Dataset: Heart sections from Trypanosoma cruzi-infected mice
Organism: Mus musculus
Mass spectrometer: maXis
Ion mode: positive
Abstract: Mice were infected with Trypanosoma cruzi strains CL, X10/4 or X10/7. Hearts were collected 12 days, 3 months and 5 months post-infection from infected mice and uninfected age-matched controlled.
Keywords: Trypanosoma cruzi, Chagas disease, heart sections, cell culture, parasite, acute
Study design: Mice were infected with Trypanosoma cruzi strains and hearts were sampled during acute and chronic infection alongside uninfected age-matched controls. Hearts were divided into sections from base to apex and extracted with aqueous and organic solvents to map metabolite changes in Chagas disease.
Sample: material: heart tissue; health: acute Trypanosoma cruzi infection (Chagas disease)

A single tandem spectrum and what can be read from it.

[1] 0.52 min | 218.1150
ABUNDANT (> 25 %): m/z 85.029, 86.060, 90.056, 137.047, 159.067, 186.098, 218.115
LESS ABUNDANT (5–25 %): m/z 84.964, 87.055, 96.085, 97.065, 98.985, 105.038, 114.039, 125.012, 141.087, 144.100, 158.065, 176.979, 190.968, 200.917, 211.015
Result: Ion formula probably C8H16N3O4+. This ion alone may not settle the call.
